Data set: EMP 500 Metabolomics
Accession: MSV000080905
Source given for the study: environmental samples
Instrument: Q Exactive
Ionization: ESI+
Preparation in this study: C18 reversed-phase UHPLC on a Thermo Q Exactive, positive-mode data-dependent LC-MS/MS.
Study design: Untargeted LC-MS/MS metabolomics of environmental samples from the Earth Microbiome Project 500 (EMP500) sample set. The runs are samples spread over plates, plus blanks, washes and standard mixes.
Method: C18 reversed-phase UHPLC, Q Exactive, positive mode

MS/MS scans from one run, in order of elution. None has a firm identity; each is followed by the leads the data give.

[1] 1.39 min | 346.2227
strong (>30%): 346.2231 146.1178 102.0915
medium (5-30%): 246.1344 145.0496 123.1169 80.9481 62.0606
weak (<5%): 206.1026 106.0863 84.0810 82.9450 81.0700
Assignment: Ion formula probably C17H32NO6+.
Fragment ions: m/z 62.0606 C2H8NO+ | m/z 81.0700 C6H9+ | m/z 84.0810 C5H10N+ | m/z 102.0915 C5H12NO+ | m/z 106.0863 C4H12NO2+ | m/z 123.1169 C9H15+ | m/z 145.0496 C6H9O4+ | m/z 146.1178 C7H16NO2+ | m/z 206.1026 C8H16NO5+ | m/z 246.1344 C11H20NO5+ | m/z 346.2231 C17H32NO6+ precursor

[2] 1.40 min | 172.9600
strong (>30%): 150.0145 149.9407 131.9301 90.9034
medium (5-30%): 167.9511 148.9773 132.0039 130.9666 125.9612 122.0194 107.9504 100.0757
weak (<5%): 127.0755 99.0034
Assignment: Likely inorganic or metal-containing ion.

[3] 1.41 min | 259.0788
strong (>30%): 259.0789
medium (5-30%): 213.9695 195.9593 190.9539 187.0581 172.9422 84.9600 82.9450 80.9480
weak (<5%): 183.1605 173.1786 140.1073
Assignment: Ion formula probably C9H16NaO7+. Another ion of the same compound would help confirm this.

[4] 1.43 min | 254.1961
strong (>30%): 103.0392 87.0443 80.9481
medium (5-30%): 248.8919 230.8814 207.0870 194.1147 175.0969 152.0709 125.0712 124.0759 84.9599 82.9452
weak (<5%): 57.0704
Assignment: Ion formula probably C11H28NO5+.
Fragment ions: m/z 57.0704 C4H9+ | m/z 87.0443 C4H7O2+ | m/z 103.0392 C4H7O3+

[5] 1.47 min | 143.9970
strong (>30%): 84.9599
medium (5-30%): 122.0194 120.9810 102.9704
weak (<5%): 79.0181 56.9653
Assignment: Likely inorganic or metal-containing ion.

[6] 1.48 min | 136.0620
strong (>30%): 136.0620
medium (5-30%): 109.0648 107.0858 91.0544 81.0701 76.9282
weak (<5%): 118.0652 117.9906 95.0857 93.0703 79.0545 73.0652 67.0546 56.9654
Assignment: Ion formula probably C5H6N5+. This scan alone may not settle the call.

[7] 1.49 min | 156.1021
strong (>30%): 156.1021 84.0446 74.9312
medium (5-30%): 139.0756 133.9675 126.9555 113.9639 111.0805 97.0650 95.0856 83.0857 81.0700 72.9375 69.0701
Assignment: Likely formula C8H13NO2 ([M+H]+, ion C8H14NO2+).

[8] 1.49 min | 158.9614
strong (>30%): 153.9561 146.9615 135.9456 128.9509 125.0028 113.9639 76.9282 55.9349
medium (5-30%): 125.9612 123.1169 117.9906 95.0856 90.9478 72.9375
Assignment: Likely inorganic or metal-containing ion.

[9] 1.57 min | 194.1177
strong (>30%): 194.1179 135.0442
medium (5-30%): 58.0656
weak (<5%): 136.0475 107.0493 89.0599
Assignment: Likely formula C11H16NO2 ([M]+, ion C11H16NO2+).
Fragment ions: m/z 58.0656 C3H8N+ | m/z 107.0493 C7H7O+ (C4H9NO lost) | m/z 135.0442 C8H7O2+ (C3H9N lost) | m/z 194.1179 C11H16NO2+ precursor
Structure candidates for C11H16NO2 [M]+, most likely first: (4-carboxyphenyl)methyl-trimethylazanium, C[N+](C)(C)Cc1ccc(C(=O)O)cc1 57% | (3-carboxyphenyl)methyl-trimethylazanium, C[N+](C)(C)Cc1cccc(C(=O)O)c1 6% | not listed 37%

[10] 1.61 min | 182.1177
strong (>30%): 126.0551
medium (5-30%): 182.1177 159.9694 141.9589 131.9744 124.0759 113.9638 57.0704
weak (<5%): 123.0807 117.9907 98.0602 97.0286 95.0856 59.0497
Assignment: Likely formula C10H15NO2 ([M+H]+, ion C10H16NO2+).
Fragment ions: m/z 57.0704 C4H9+ | m/z 59.0497 C3H7O+ | m/z 95.0856 C7H11+ (C3H5NO2 lost) | m/z 124.0759 C7H10NO+ (C3H6O lost) | m/z 126.0551 C6H8NO2+ (C4H8 lost) | m/z 182.1177 C10H16NO2+ precursor

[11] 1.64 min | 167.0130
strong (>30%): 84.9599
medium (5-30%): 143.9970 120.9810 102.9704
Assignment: Likely inorganic or metal-containing ion.

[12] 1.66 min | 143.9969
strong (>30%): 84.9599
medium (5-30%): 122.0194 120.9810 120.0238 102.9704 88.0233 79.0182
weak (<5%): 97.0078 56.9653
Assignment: Likely inorganic or metal-containing ion.

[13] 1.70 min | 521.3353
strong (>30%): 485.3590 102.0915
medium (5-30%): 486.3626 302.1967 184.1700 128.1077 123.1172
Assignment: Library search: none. No formula scored well. Losses from the precursor: HCl to 485.3590. By mass alone: 128.1077 C7H14NO+, 123.1172 C9H15+, 102.0915 C5H12NO+.

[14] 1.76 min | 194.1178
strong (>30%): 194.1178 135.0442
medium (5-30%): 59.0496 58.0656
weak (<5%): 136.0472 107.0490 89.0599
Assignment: Likely formula C11H16NO2 ([M]+, ion C11H16NO2+).
Fragment ions: m/z 58.0656 C3H8N+ | m/z 59.0496 C3H7O+ | m/z 107.0490 C7H7O+ (C4H9NO lost) | m/z 135.0442 C8H7O2+ (C3H9N lost) | m/z 194.1178 C11H16NO2+ precursor
Structure candidates for C11H16NO2 [M]+, most likely first: (4-carboxyphenyl)methyl-trimethylazanium, C[N+](C)(C)Cc1ccc(C(=O)O)cc1 57% | (3-carboxyphenyl)methyl-trimethylazanium, C[N+](C)(C)Cc1cccc(C(=O)O)c1 6% | not listed 37%

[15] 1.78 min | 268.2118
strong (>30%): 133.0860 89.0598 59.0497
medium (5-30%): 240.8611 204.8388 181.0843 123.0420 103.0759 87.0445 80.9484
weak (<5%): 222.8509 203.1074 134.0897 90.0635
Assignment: Likely formula C12H26O5 ([M+NH4]+, ion C12H30NO5+).
Fragment ions: m/z 59.0497 C3H7O+ | m/z 87.0445 C4H7O2+ | m/z 89.0598 C4H9O2+ | m/z 103.0759 C5H11O2+ | m/z 133.0860 C6H13O3+
Structure candidates for C12H26O5 [M+NH4]+, most likely first: 3,6,9,12,15-Pentaoxaheptadecane, CCOCCOCCOCCOCCOCC 38% | not listed 62%

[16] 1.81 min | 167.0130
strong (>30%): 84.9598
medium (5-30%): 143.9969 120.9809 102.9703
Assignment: Likely inorganic or metal-containing ion.

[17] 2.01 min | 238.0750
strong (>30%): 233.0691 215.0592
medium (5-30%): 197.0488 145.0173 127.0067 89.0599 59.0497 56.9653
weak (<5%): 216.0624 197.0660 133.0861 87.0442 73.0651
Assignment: Likely metal adduct ion.

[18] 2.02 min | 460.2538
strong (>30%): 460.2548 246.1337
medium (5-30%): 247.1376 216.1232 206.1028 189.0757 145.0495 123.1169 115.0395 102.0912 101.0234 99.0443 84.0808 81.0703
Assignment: Likely formula C22H37NO9 ([M+H]+, ion C22H38NO9+).
Fragment ions: m/z 81.0703 C6H9+ | m/z 84.0808 C5H10N+ | m/z 99.0443 C5H7O2+ | m/z 101.0234 C4H5O3+ | m/z 102.0912 C5H12NO+ | m/z 115.0395 C5H7O3+ | m/z 123.1169 C9H15+ | m/z 145.0495 C6H9O4+ | m/z 189.0757 C8H13O5+ | m/z 206.1028 C8H16NO5+ | m/z 216.1232 C10H18NO4+ | m/z 246.1337 C11H20NO5+ | m/z 460.2548 C22H38NO9+ precursor
Structure candidates for C22H37NO9 [M+H]+, most likely first: COC(=O)CCC(=O)OC1CC(C)(C)N(CCOC(=O)CCC(=O)OCCO)C(C)(C)C1 (in silico) 20% | not listed 80%

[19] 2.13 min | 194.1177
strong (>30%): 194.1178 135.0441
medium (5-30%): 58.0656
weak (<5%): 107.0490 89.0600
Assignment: Likely formula C11H16NO2 ([M]+, ion C11H16NO2+).
Fragment ions: m/z 58.0656 C3H8N+ | m/z 107.0490 C7H7O+ (C4H9NO lost) | m/z 135.0441 C8H7O2+ (C3H9N lost) | m/z 194.1178 C11H16NO2+ precursor
Structure candidates for C11H16NO2 [M]+, most likely first: (4-carboxyphenyl)methyl-trimethylazanium, C[N+](C)(C)Cc1ccc(C(=O)O)cc1 57% | (3-carboxyphenyl)methyl-trimethylazanium, C[N+](C)(C)Cc1cccc(C(=O)O)c1 6% | not listed 37%

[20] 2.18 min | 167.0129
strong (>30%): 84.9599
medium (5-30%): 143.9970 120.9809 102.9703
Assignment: Likely inorganic or metal-containing ion.

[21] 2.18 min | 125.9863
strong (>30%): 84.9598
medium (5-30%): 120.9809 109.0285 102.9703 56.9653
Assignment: Probably not a sample metabolite as such: calcium adduct ion, CaC3H4NO2+.

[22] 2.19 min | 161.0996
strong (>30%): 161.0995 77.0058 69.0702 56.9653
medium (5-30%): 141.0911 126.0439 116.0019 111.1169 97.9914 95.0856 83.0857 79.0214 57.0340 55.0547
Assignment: Likely formula C8H16OS ([M+H]+, ion C8H17OS+).
Fragment ions: m/z 55.0547 C4H7+ | m/z 57.0340 C3H5O+ | m/z 69.0702 C5H9+ (C3H8OS lost) | m/z 77.0058 C2H5OS+ (C6H12 lost) | m/z 79.0214 C2H7OS+ (C6H10 lost) | m/z 83.0857 C6H11+ (C2H6OS lost) | m/z 95.0856 C7H11+ (CH6OS lost) | m/z 111.1169 C8H15+ (H2OS lost) | m/z 161.0995 C8H17OS+ precursor
Structure candidates for C8H16OS [M+H]+, most likely first: 3-(Methylthio)heptanal, CCCCC(CC=O)SC 32% | 5-methyl-1-methylsulfanylhex-4-en-3-ol, CSCCC(O)C=C(C)C 6% | 3-butyl-1-oxido-2,3,4,5-tetrahydrothiophen-1-ium, CCCCC1CC[S+]([O-])C1 5% | not listed 57%

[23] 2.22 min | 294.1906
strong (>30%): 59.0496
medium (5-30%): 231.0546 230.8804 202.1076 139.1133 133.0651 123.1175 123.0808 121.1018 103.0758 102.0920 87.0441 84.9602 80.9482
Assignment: Likely formula C13H24O6 ([M+NH4]+, ion C13H28NO6+). This scan alone may not settle the call.
Fragment ions: m/z 59.0496 C3H7O+ | m/z 87.0441 C4H7O2+ | m/z 103.0758 C5H11O2+ | m/z 121.1018 C9H13+ | m/z 123.0808 C8H11O+ | m/z 123.1175 C9H15+ | m/z 133.0651 C9H9O+

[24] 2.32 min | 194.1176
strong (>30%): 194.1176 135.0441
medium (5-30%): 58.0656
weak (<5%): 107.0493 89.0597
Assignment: Likely formula C11H16NO2 ([M]+, ion C11H16NO2+).
Fragment ions: m/z 58.0656 C3H8N+ | m/z 135.0441 C8H7O2+ (C3H9N lost) | m/z 194.1176 C11H16NO2+ precursor
Structure candidates for C11H16NO2 [M]+, most likely first: (4-carboxyphenyl)methyl-trimethylazanium, C[N+](C)(C)Cc1ccc(C(=O)O)cc1 57% | (3-carboxyphenyl)methyl-trimethylazanium, C[N+](C)(C)Cc1cccc(C(=O)O)c1 6% | not listed 37%

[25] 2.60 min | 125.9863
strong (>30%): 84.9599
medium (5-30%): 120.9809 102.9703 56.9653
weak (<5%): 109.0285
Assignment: Probably not a sample metabolite as such: calcium adduct ion, CaC3H4NO2+.

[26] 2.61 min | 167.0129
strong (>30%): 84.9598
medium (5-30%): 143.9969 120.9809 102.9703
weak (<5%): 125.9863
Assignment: Likely inorganic or metal-containing ion.

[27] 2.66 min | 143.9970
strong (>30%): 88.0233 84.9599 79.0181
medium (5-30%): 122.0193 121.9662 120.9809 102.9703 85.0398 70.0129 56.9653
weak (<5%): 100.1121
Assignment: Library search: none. No formula scored well. By mass alone: 79.0181 C5H3O+.

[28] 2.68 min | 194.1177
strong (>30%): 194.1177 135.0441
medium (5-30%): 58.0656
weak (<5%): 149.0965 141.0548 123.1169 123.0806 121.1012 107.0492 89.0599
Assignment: Likely formula C11H16NO2 ([M]+, ion C11H16NO2+).
Fragment ions: m/z 58.0656 C3H8N+ | m/z 107.0492 C7H7O+ (C4H9NO lost) | m/z 121.1012 C9H13+ (C2H3NO2 lost) | m/z 123.0806 C8H11O+ (C3H5NO lost) | m/z 135.0441 C8H7O2+ (C3H9N lost) | m/z 194.1177 C11H16NO2+ precursor
Structure candidates for C11H16NO2 [M]+, most likely first: (4-carboxyphenyl)methyl-trimethylazanium, C[N+](C)(C)Cc1ccc(C(=O)O)cc1 57% | (3-carboxyphenyl)methyl-trimethylazanium, C[N+](C)(C)Cc1cccc(C(=O)O)c1 6% | not listed 37%

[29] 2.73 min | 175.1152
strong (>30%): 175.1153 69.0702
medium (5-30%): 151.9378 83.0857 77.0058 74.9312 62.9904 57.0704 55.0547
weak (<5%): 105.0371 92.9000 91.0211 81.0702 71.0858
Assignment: Likely formula C9H18OS ([M+H]+, ion C9H19OS+).
Fragment ions: m/z 55.0547 C4H7+ | m/z 57.0704 C4H9+ | m/z 62.9904 CH3OS+ | m/z 69.0702 C5H9+ | m/z 71.0858 C5H11+ | m/z 77.0058 C2H5OS+ (C7H14 lost) | m/z 81.0702 C6H9+ (C3H10OS lost) | m/z 83.0857 C6H11+ (C3H8OS lost) | m/z 91.0211 C3H7OS+ (C6H12 lost) | m/z 105.0371 C4H9OS+ (C5H10 lost) | m/z 175.1153 C9H19OS+ precursor
